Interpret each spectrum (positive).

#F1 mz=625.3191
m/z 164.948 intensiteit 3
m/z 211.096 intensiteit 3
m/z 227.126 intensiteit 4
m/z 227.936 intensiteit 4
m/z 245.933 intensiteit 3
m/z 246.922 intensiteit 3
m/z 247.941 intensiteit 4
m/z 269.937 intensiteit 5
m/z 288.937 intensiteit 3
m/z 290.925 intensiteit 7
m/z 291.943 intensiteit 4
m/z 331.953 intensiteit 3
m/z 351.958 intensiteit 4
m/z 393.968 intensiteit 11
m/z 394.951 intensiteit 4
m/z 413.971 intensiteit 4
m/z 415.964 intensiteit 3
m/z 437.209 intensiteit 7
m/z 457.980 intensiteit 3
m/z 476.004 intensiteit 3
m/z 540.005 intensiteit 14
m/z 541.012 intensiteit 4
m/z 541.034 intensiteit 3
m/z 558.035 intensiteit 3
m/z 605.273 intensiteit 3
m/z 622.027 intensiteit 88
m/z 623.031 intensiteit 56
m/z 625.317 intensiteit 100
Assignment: Tentative composition C30H50NaO12+. A better scan would help confirm this. Much of the strong signal is not assigned to this ion. Elutes at 319 s.

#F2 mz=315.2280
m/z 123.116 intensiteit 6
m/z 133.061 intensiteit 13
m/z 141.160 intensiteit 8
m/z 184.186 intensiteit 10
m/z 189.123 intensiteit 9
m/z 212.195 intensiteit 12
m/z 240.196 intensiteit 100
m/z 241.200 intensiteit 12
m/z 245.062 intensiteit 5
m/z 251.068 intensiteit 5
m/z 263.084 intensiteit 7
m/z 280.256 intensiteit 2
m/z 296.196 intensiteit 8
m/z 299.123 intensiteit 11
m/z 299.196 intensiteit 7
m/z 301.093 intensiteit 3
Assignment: Ion C16H31N2O4+, likely [M+H]+ of C16H30N2O4; structure open. Estimated probability 0.72. Elutes at 309 s.
Possible structures for C16H30N2O4 [M+H]+ (probability): 2-[[2-(dodecanoylamino)acetyl]amino]acetic acid, CCCCCCCCCCCC(=O)NCC(=O)NCC(=O)O (0.17); not listed (0.83)
Annotated peaks: m/z 123.116 C9H15+; m/z 133.061 C4H9N2O3+; m/z 189.123 C8H17N2O3+; m/z 240.196 C14H26NO2+ loss of C2H5NO2; m/z 299.196 C15H27N2O4+ loss of CH4

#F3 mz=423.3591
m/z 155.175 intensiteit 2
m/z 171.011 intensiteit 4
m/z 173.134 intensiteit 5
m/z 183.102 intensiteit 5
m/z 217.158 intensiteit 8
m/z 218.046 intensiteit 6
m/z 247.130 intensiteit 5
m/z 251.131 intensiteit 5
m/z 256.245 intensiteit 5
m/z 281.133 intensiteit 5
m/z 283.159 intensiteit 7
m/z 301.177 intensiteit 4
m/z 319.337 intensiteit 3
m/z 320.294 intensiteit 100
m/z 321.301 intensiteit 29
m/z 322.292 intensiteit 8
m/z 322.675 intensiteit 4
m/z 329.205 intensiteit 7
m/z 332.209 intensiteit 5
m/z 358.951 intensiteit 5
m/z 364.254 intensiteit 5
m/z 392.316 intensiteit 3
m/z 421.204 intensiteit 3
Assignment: Tentative composition C25H47N2O3+. Estimated probability 0.63. Elutes at 339 s.
Possible structures (probability): CCCCCCC(O)CC=CCCCCCCCC(=O)NCCC[N+](C)(C)CC(=O)[O-] as [M+H-H2O]+ (0.38); CCCCCC=CCC=CCCCCCCCC(=O)NCCC[N+](C)(C)CC(=O)[O-] as [M+H]+ (0.13); not listed (0.49)
Annotated peaks: m/z 183.102 C10H15O3+; m/z 217.158 C15H21O+; m/z 320.294 C21H38NO+

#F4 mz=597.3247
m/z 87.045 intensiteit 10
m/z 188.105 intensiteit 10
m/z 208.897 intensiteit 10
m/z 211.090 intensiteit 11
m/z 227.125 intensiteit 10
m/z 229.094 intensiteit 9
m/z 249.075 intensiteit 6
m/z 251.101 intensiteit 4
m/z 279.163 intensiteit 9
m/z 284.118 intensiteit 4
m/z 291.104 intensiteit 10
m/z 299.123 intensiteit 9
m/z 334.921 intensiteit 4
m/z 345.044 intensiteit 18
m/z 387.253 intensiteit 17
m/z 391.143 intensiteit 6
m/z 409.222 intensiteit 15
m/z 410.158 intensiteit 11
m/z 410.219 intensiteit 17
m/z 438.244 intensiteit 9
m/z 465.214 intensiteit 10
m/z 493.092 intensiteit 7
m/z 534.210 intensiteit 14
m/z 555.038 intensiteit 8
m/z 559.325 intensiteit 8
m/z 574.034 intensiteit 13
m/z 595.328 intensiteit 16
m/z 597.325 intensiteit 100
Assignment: Tentative composition C29H50NaO11+. A better scan would help confirm this. Elutes at 314 s.

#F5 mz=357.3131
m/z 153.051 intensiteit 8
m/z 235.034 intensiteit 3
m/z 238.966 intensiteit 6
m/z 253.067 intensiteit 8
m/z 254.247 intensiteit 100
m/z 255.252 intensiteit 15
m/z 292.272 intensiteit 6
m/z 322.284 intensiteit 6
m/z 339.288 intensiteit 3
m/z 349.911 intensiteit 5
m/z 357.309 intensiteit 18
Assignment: Tentative composition C20H41N2O3+. A better scan would help confirm this. Estimated probability 0.77. Elutes at 301 s.
Possible structures for C20H40N2O3 [M+H]+ (probability): carboxymethyl-dimethyl-[3-(tridecanoylamino)propyl]azanium, CCCCCCCCCCCCC(=O)NCCC[N+](C)(C)CC(=O)[O-] (0.13); not listed (0.87)
Annotated peaks: m/z 254.247 C16H32NO+; m/z 357.309 precursor

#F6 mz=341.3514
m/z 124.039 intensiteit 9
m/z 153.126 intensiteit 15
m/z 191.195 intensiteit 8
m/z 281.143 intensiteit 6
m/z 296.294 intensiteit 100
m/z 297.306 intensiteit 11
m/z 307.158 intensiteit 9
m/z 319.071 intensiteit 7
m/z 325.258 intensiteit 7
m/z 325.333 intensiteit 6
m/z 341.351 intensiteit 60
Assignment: Ion C21H45N2O+, likely [M+H]+ of C21H44N2O; structure open. A better scan would help confirm this. Estimated probability 0.93. Elutes at 348 s.
Possible structures for C21H44N2O [M+H]+ (probability): N-[3-(dimethylamino)propyl]hexadecanamide, CCCCCCCCCCCCCCCC(=O)NCCCN(C)C (0.43); N-[2-(dimethylamino)ethyl]heptadecanamide, CCCCCCCCCCCCCCCCC(=O)NCCN(C)C (0.03); not listed (0.54)
Annotated peaks: m/z 296.294 C19H38NO+ loss of C2H7N; m/z 341.351 precursor

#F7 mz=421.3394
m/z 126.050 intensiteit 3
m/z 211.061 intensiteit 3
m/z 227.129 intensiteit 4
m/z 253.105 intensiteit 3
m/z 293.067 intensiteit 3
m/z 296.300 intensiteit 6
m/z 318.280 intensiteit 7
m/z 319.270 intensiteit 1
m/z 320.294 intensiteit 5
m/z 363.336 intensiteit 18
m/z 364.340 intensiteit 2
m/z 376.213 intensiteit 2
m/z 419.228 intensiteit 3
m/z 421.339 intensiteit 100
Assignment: Tentative composition C23H46N2NaO3+. Estimated probability 0.65. Elutes at 351 s.
Possible structures for C23H46N2O3 [M+Na]+ (probability): pendecamaine, CCCCCCCCCCCCCCCC(=O)NCCC[N+](C)(C)CC(=O)[O-] (0.38); not listed (0.62)
Annotated peaks: m/z 318.280 C21H36NO+; m/z 319.270 C18H36N2NaO+; m/z 421.339 precursor

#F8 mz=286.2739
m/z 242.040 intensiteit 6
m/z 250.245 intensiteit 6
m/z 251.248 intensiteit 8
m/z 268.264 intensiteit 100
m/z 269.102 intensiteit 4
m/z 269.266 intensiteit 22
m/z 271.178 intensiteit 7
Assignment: Ion formula C17H36NO2+; adduct and structure open. A better scan would help confirm this. Estimated probability 0.98. Elutes at 313 s.
Possible structures for C17H35NO2 [M+H]+ (probability): 3-hydroxy-N-methylhexadecanamide, CCCCCCCCCCCCCC(O)CC(=O)NC (0.10); not listed (0.90)
Annotated peaks: m/z 268.264 C17H34NO+ loss of H2O

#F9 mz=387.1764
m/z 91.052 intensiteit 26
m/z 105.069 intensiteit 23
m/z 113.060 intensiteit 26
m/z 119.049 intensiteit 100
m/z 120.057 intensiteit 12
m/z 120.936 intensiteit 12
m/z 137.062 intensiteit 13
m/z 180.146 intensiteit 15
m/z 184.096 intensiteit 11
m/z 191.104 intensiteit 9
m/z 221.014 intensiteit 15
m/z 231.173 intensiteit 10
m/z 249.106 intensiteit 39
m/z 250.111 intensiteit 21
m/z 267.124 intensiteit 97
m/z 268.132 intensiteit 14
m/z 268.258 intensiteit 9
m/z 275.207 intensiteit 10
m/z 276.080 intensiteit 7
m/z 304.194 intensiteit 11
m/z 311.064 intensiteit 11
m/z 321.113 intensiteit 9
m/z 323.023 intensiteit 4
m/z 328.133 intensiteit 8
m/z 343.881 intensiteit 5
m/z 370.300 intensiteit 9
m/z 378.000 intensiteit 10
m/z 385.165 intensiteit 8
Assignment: Losses from the precursor: C8H13NO5 to 184.096. Fragments with one fitting formula: 113.060 C6H9O2+. Elutes at 306 s.

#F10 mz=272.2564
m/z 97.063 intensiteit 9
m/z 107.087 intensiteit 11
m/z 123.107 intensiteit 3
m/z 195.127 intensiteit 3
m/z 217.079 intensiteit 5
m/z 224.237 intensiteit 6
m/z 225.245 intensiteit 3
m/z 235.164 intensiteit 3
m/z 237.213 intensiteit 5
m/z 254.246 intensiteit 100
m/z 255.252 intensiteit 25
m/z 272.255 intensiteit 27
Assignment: Ion formula C16H34NO2+; adduct and structure open. A better scan would help confirm this. Estimated probability 0.92. Elutes at 298 s.
Possible structures for C16H33NO2 [M+H]+ (probability): 3-dehydrohexadecasphinganine, CCCCCCCCCCCCCC(=O)C(N)CO (0.16); N-decyl-5-hydroxyhexanamide, CCCCCCCCCCNC(=O)CCCC(C)O (0.07); not listed (0.77)
Annotated peaks: m/z 224.237 C15H30N+ loss of CH4O2; m/z 254.246 C16H32NO+ loss of H2O; m/z 272.255 precursor

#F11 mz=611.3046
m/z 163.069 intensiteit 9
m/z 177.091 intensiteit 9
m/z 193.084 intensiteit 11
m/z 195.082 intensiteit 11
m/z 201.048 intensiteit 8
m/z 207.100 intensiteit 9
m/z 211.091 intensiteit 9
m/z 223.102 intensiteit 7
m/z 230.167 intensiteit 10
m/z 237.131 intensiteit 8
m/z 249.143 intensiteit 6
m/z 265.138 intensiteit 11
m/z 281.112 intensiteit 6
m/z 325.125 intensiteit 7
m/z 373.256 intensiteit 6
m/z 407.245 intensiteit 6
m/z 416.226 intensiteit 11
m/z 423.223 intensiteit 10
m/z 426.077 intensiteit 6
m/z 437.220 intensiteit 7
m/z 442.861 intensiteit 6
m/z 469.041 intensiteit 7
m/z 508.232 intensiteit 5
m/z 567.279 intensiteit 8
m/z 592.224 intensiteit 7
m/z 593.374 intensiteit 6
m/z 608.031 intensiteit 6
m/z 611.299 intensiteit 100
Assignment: Tentative composition C29H48NaO12+. A better scan would help confirm this. Elutes at 308 s.

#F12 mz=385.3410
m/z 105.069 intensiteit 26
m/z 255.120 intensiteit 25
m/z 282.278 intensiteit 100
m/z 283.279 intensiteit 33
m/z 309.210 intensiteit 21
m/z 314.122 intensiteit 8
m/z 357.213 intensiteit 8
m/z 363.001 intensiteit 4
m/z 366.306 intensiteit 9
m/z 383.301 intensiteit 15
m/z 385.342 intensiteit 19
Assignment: Tentative composition C22H45N2O3+. Estimated probability 0.63. Elutes at 334 s.
Possible structures for C22H44N2O3 [M+H]+ (probability): 2-[dimethyl-[3-(pentadecanoylamino)propyl]azaniumyl]acetate, CCCCCCCCCCCCCCC(=O)NCCC[N+](C)(C)CC(=O)[O-] (0.11); not listed (0.89)
Annotated peaks: m/z 105.069 C8H9+; m/z 282.278 C18H36NO+; m/z 385.342 precursor

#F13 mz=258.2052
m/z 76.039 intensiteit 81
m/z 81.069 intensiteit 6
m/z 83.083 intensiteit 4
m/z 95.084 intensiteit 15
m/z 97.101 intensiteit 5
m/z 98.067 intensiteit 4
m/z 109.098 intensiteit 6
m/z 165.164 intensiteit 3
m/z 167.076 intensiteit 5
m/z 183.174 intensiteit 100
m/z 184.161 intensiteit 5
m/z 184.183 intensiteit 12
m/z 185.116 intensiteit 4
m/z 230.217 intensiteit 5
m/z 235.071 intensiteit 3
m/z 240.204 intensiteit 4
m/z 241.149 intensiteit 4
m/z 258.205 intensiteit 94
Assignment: Likely N-Lauroylglycine, CCCCCCCCCCCC(=O)NCC(=O)O or a close isomer (C14H27NO3, [M+H]+). Class: Carboxylic acids and derivatives. Estimated probability 0.89. Elutes at 327 s.
Possible structures for C14H27NO3 [M+H]+ (probability): N-Lauroylglycine, CCCCCCCCCCCC(=O)NCC(=O)O (0.89); not listed (0.11)
Annotated peaks: m/z 76.039 C2H6NO2+; m/z 81.069 C6H9+; m/z 97.101 C7H13+; m/z 183.174 C12H23O+ loss of C2H5NO2; m/z 185.116 C10H17O3+ loss of C4H11N; m/z 258.205 precursor

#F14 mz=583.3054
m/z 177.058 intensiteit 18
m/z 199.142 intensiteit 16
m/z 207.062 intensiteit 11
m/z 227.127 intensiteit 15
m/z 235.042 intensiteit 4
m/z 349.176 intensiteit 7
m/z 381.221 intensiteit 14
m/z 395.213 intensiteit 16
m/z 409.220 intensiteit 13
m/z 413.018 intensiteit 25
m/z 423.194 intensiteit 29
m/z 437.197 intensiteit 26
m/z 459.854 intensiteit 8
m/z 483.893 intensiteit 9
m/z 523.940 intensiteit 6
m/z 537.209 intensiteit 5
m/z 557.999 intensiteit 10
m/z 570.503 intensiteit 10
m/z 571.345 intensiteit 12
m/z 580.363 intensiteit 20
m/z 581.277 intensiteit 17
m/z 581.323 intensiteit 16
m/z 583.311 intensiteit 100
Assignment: Tentative composition C28H48NaO11+. Another ion of the same compound would help confirm this. Elutes at 304 s.

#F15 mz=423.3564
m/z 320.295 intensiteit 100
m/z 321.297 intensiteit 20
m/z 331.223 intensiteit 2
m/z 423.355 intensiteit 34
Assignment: Tentative composition C25H47N2O3+. A better scan would help confirm this. Estimated probability 0.72. Elutes at 340 s.
Possible structures for C25H46N2O3 [M+H]+ (probability): CCCCCC=CCC=CCCCCCCCC(=O)NCCC[N+](C)(C)CC(=O)[O-] (0.28); not listed (0.72)
Annotated peaks: m/z 320.295 C21H38NO+; m/z 423.355 precursor

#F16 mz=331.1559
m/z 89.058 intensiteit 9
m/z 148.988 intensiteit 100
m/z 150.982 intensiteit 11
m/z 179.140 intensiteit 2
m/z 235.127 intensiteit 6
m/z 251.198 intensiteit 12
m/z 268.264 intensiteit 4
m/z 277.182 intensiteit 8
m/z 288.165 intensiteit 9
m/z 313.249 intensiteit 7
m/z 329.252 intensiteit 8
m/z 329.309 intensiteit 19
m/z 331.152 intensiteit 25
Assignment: Tentative composition C14H28NaO5S+. Another ion of the same compound would help confirm this. Estimated probability 0.65. Elutes at 319 s.
Annotated peaks: m/z 148.988 C2H6NaO4S+; m/z 251.198 C14H28NaO2+ loss of SO3; m/z 331.152 precursor

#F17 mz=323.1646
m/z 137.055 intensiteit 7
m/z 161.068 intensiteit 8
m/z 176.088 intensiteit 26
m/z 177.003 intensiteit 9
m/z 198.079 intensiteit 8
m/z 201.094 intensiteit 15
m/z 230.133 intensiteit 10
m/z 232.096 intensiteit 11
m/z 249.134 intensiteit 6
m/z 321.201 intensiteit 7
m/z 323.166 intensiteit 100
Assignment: Ion formula C21H23O3+; adduct and structure open. A better scan would help confirm this. Elutes at 321 s.

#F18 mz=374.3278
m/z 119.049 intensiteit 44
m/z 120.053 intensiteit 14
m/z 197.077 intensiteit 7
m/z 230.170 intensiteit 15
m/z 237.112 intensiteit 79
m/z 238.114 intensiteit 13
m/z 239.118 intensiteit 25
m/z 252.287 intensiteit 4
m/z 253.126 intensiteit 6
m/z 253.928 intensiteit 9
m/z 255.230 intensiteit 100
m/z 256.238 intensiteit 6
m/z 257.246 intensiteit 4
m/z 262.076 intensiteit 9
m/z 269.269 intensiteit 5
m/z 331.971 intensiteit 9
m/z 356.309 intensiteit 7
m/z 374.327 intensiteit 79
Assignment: Tentative composition C21H44NO4+. A better scan would help confirm this. Elutes at 331 s.

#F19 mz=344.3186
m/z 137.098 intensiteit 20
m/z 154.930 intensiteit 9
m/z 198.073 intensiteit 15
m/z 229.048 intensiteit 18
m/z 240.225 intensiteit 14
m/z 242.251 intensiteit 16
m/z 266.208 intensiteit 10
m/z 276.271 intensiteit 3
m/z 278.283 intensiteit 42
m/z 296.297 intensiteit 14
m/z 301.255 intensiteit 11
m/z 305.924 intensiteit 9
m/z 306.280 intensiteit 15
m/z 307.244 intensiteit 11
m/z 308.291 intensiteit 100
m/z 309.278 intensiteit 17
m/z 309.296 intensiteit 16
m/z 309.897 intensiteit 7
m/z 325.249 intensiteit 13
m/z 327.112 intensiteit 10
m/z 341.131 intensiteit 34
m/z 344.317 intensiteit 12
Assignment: Ion formula C20H42NO3+; adduct and structure open. A better scan would help confirm this. Much of the strong signal is not assigned to this ion. Elutes at 324 s.

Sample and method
Source: Homo sapiens
Mass spectrometer: maXis
Preparation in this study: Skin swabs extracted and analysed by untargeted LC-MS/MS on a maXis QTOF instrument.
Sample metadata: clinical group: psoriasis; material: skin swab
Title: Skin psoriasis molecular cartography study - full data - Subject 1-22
